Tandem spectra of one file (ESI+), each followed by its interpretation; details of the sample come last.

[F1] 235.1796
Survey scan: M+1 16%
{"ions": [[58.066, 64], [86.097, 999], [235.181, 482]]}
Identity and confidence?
C14H23N2O+; most likely C14H22N2O as [M+H]+. No structure assigned. Confidence 0.99. Elutes at 465 s.
Peaks:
- m/z 235.181 C14H23N2O+ precursor
- m/z 86.097 C5H12N+ loss of C9H11NO
- m/z 58.066 C3H8N+ loss of C11H15NO

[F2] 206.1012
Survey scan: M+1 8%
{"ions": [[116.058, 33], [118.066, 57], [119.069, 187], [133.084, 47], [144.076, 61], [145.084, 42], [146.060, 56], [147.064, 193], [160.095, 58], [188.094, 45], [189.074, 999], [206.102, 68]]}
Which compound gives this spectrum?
Likely magnesium adduct ion: MgC8H17NO2Na+. Confidence 0.74. Elutes at 496 s.

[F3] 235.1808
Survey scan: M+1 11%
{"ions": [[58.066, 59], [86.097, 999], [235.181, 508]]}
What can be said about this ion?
C14H23N2O+; most likely C14H22N2O as [M+H]+. No structure assigned. Confidence 0.99. Elutes at 477 s.
Peaks:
- m/z 235.181 C14H23N2O+ precursor
- m/z 86.097 C5H12N+ loss of C9H11NO
- m/z 58.066 C3H8N+ loss of C11H15NO

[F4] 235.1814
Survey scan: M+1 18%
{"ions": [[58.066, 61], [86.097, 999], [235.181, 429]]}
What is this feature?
C14H23N2O+; most likely C14H22N2O as [M+H]+. No structure assigned. Confidence 0.99. Elutes at 473 s.
Peaks:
- m/z 235.181 C14H23N2O+ precursor
- m/z 86.097 C5H12N+ loss of C9H11NO
- m/z 58.066 C3H8N+ loss of C11H15NO

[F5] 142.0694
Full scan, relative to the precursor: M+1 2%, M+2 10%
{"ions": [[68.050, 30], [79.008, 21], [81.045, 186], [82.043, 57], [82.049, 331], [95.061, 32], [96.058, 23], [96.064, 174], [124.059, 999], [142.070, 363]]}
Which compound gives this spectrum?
Ion formula C6H9N2O2+; adduct and structure open. The selected precursor is its M+1 isotope peak. Elutes at 485 s.

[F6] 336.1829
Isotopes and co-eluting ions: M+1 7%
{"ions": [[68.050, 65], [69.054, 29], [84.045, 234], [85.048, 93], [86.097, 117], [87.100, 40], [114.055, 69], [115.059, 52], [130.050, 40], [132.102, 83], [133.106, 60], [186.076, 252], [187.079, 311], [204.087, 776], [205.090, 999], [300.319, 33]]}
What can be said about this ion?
By mass alone: 132.102 C6H14NO2+, 114.055 C5H8NO2+, 86.097 C5H12N+, 84.045 C4H6NO+. Commonly read as 84.045 (glutamate or glutamine fragment), though other structures fit. Elutes at 477 s.

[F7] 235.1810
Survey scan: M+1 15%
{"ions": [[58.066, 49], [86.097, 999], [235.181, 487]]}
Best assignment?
C14H23N2O+; most likely C14H22N2O as [M+H]+. No structure assigned. Confidence 0.99. Elutes at 480 s.
Peaks:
- m/z 235.181 C14H23N2O+ precursor
- m/z 86.097 C5H12N+ loss of C9H11NO
- m/z 58.066 C3H8N+ loss of C11H15NO

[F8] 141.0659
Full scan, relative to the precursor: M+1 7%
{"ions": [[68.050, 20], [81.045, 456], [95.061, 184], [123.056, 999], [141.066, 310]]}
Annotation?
Tentatively imidazole propionate, O=C(O)CCc1c[nH]cn1 (C6H8N2O2, [M+H]+). Confidence 0.53. Elutes at 473 s.
Peaks:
- m/z 141.066 C6H9N2O2+ precursor
- m/z 123.056 C6H7N2O+ loss of H2O
- m/z 95.061 C5H7N2+ loss of CH2O2
- m/z 81.045 C4H5N2+ loss of C2H4O2
Chance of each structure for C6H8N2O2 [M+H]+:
- imidazole propionate, O=C(O)CCc1c[nH]cn1 (0.53)
- 2-(1,2-dihydropyrazin-2-yl)acetic acid, O=C(O)CC1C=NC=CN1 (0.05)
- something else (0.42)

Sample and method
Organism: Homo sapiens
Instrument: Thermo Q Exactive HF hybrid Orbitrap
Study design: Global polar stool metabolomics in children at high risk of peanut allergy, comparing those who developed peanut allergy with those who stayed tolerant. Stool was sampled in infancy and again in mid-childhood from the same children.
Clinical group: peanut allergic
Material: feces
Sample metadata: allergic infant: Allergic 8 yrs; chromatography: HILIC; SeQuant ZIC-pHILIC (150 x 2.1 mm,5um)
Dataset: Stool global metabolite levels in peanut allergy (Part 2)
Repository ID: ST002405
